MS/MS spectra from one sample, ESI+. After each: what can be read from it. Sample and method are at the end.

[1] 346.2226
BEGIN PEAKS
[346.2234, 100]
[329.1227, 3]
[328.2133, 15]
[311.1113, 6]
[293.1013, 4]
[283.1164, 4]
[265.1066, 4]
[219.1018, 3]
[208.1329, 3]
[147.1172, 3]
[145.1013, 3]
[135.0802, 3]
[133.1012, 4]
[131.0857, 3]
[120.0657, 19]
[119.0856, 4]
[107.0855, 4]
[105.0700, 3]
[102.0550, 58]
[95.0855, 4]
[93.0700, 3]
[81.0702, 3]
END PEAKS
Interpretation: Ion C17H32NO6+, likely [M+H]+ of C17H31NO6; structure open. Retention time: 4.3 min.

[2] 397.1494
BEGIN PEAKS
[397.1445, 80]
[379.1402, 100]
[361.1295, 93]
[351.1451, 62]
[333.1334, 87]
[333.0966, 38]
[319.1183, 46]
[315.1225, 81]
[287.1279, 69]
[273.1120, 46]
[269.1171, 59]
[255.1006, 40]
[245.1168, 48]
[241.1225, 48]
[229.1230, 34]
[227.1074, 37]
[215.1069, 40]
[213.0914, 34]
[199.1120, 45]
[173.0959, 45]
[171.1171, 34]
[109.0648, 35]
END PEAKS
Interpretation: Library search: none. Formula: undetermined. Precursor loses H2O to 379.1402, 2 H2O to 361.1295, CH2O2 to 351.1451, CH2O2 + H2O to 333.1334. By mass alone: 171.1171 C13H15+, 109.0648 C7H9O+. Retention time: 4.3 min.

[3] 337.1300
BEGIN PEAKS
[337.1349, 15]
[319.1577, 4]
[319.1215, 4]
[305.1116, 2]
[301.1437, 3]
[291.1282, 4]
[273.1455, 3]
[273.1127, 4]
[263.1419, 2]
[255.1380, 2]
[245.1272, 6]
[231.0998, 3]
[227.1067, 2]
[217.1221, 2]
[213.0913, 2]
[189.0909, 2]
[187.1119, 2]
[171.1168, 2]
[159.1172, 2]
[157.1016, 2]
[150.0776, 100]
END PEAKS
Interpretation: Probably not a sample metabolite as such: calcium adduct ion, CaC14H26O5Na+. Retention time: 4.3 min.

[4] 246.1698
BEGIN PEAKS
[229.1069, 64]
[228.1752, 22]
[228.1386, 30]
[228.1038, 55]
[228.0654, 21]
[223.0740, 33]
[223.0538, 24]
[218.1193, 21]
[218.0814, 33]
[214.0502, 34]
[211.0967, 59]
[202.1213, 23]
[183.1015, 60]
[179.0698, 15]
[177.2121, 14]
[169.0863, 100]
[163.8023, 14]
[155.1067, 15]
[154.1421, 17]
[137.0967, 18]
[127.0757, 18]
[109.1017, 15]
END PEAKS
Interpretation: Fragment formulas: 183.1015 C10H15O3+, 169.0863 C9H13O3+, 155.1067 C9H15O2+, 137.0967 C9H13O+, 127.0757 C7H11O2+, 109.1017 C8H13+. Ion formula probably C12H24NO4+. Retention time: 4.4 min.

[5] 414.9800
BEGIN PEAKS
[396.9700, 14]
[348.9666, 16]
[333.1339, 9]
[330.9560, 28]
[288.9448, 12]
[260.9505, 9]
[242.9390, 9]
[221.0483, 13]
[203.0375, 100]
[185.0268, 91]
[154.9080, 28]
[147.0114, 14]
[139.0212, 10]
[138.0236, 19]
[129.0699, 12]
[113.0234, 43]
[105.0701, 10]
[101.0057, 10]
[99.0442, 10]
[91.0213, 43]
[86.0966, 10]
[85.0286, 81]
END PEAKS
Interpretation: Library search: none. Ranked ion formulas (unconfirmed): C17H13Cl2O6S+ (score 0.11, explains 88%). Precursor loses H2O to 396.9700. By mass alone: 129.0699 C10H9+, 113.0234 C5H5O3+, 105.0701 C8H9+, 99.0442 C5H7O2+, 86.0966 C5H12N+, 85.0286 C4H5O2+. Retention time: 4.4 min.

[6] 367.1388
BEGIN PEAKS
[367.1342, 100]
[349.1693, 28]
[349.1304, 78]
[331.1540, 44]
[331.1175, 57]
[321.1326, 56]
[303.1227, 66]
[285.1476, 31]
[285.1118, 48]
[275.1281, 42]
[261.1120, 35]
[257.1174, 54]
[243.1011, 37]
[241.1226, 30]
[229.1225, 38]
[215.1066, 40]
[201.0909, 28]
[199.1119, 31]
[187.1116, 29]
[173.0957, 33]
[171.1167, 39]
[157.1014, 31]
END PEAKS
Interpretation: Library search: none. Formula: undetermined. Precursor loses 2 H2O to 331.1175, CH2O2 to 321.1326, CH2O2 + H2O to 303.1227. By mass alone: 171.1167 C13H15+, 157.1014 C12H13+. Retention time: 4.5 min.

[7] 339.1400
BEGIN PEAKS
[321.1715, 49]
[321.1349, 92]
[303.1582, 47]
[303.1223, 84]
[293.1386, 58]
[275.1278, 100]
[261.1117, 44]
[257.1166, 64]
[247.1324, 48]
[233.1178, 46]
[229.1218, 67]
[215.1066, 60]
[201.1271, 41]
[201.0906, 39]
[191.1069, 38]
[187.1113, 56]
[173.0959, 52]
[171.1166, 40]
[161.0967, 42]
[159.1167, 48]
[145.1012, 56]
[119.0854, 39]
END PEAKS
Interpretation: Probably not a sample metabolite as such: calcium adduct ion, CaC17H28O2Cl+. Retention time: 4.6 min.

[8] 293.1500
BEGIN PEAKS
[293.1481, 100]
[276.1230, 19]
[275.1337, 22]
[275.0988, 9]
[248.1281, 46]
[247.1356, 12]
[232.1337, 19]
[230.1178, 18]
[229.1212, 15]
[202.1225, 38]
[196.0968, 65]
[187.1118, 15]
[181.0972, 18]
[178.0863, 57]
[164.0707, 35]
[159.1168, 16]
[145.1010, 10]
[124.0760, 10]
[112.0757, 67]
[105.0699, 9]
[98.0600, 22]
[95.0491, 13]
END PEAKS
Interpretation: Ion formula probably C15H21N2O4+. This scan alone may not settle the call. Retention time: 4.6 min.

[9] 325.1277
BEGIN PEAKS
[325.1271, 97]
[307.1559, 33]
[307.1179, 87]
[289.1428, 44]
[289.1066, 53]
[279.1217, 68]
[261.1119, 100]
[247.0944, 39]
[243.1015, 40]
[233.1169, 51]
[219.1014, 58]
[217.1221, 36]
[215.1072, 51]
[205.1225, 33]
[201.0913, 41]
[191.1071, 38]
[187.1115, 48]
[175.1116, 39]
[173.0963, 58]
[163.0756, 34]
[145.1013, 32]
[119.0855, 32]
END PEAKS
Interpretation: Main product ions: 307.1179 C16H19O6+, 261.1119 C15H17O4+, 173.0963 C12H13O+. Ion C16H21O7+, likely [M+H]+ of C16H20O7; structure open. Retention time: 4.6 min.

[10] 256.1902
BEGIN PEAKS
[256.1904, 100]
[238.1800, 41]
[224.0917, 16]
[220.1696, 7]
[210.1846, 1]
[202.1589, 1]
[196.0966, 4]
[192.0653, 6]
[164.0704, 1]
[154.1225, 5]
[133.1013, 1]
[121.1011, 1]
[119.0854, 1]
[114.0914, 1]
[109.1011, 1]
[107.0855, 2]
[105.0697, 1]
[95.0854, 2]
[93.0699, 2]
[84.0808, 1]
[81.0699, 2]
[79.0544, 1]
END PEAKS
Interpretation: Ion C14H26NO3+, likely [M+H]+ of C14H25NO3; structure open. Retention time: 4.7 min.

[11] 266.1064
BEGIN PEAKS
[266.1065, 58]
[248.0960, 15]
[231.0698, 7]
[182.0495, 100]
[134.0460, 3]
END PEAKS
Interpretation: Assigned ions: 248.0960 C11H14N5S+, 231.0698 C11H11N4S+, 182.0495 C6H8N5S+. [M+H]+ of C11H15N5OS, probably CSc1nc(NCC=C(C)CO)c2[nH]cnc2n1. Retention time: 4.7 min.
Structure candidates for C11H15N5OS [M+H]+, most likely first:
- 0.80 CSc1nc(NCC=C(C)CO)c2[nH]cnc2n1
- 0.20 not listed

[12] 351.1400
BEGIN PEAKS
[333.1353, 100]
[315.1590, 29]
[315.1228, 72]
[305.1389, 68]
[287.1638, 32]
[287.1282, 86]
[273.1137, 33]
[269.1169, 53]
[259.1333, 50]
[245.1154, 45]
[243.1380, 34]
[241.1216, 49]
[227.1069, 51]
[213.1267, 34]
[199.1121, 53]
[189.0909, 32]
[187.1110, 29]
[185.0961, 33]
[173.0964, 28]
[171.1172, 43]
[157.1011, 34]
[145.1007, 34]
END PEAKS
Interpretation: Probably not a sample metabolite as such: calcium adduct ion, CaC18H28O2Cl+. Retention time: 4.7 min.

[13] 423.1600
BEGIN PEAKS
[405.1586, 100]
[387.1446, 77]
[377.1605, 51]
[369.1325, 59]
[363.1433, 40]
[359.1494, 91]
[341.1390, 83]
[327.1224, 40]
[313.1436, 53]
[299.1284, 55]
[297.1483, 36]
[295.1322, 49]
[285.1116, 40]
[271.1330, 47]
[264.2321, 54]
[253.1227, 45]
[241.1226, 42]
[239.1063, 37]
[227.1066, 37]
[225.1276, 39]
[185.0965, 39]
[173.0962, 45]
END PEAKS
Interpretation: Probably not a sample metabolite as such: calcium adduct ion, CaC16H33NO7S+. This scan alone may not settle the call. Retention time: 4.7 min.

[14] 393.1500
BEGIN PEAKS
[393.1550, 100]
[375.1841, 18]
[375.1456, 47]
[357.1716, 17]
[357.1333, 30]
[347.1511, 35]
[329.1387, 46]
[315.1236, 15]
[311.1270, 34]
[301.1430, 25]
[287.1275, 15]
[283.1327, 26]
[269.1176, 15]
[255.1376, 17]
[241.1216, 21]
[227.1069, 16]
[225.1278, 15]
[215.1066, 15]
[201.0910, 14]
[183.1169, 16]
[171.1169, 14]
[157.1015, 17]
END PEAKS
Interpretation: Probably not a sample metabolite as such: calcium adduct ion, CaC15H31NO6S+. Retention time: 4.8 min.

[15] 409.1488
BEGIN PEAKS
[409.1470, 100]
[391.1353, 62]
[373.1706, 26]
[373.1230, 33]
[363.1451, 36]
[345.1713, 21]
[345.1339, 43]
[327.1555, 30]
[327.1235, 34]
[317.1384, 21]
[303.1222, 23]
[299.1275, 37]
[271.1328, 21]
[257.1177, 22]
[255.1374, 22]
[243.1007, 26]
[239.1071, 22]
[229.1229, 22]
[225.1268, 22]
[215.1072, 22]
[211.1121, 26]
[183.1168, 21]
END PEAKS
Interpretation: Assigned ions: 363.1451 C19H23O7+, 345.1339 C19H21O6+, 299.1275 C18H19O4+. The ion is C20H25O9+. Retention time: 4.8 min.

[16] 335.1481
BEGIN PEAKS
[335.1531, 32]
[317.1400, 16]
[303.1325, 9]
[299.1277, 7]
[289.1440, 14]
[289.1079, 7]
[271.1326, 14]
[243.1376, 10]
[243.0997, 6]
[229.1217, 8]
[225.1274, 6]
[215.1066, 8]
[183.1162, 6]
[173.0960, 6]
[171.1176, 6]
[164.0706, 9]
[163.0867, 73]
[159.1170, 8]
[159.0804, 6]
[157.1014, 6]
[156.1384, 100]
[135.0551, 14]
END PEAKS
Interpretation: Fragment formulas: 289.1440 C17H21O4+, 271.1326 C17H19O3+. The ion is C18H23O6+. Retention time: 4.8 min.

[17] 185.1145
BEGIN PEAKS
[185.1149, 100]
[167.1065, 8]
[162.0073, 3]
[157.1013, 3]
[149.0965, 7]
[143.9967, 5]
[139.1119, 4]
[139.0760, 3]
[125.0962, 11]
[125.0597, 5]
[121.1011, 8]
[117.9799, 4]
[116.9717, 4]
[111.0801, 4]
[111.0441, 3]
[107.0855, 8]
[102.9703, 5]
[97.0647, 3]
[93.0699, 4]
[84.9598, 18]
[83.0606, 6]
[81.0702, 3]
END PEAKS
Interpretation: Reads as inorganic or metal-containing ion. This scan alone may not settle the call. Retention time: 4.9 min.

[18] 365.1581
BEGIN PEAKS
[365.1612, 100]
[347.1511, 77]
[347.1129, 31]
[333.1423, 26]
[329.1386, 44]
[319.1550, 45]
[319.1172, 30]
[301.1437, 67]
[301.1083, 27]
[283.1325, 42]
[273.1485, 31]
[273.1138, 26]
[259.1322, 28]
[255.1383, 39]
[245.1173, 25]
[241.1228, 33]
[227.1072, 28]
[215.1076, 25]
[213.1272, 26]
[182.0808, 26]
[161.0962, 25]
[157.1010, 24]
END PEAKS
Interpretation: Fragments: 329.1386 C19H21O5+, 319.1550 C18H23O5+, 301.1437 C18H21O4+. Ion C19H25O7+, likely [M+H]+ of C19H24O7; structure open. Retention time: 4.9 min.

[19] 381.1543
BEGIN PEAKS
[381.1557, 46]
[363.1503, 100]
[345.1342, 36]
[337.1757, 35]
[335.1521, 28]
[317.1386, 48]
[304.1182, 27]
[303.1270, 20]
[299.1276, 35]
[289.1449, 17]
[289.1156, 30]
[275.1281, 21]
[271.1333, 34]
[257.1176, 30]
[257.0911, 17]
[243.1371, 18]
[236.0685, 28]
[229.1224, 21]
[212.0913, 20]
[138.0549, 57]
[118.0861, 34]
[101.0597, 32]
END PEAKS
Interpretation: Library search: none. Formula: undetermined. Precursor loses 2 H2O to 345.1342, CH2O2 + H2O to 317.1386. By mass alone: 138.0549 C7H8NO2+, 118.0861 C5H12NO2+, 101.0597 C5H9O2+. Retention time: 5.0 min.

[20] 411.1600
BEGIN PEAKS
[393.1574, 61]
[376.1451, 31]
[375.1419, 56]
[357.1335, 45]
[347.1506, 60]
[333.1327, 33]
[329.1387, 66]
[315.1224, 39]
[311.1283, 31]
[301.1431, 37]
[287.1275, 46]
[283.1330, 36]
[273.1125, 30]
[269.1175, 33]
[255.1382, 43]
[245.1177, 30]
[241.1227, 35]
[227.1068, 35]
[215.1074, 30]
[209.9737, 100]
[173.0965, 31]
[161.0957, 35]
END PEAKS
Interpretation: Reads as metal adduct ion. Retention time: 5.0 min.

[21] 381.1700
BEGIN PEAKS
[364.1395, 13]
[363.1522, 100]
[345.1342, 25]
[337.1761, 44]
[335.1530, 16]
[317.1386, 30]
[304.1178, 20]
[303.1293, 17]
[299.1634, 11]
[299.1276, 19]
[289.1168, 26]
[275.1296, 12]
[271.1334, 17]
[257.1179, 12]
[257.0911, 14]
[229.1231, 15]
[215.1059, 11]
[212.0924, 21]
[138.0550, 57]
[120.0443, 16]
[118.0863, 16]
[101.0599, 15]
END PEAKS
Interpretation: Probably not a sample metabolite as such: calcium adduct ion, CaC17H29N2O5+. Retention time: 5.0 min.

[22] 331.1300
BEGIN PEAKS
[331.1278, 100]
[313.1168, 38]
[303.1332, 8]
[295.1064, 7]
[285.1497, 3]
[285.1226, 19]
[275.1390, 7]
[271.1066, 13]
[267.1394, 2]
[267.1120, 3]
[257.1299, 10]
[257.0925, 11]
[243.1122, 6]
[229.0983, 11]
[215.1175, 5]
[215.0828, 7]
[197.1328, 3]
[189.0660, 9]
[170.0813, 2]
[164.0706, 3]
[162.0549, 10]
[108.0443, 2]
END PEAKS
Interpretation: Peaks explained: 285.1226 C16H17N2O3+, 257.0925 C14H13N2O3+. The ion is C17H19N2O5+. Retention time: 5.0 min.

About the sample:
Source given for the study: environmental samples
Mass spectrometer: Q Exactive
Preparation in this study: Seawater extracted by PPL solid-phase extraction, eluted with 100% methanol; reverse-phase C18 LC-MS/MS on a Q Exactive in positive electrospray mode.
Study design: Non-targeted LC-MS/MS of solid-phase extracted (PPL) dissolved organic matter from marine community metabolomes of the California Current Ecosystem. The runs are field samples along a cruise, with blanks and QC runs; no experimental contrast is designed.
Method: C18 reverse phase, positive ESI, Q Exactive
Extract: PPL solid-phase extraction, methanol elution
Material: seawater dissolved organic matter
Data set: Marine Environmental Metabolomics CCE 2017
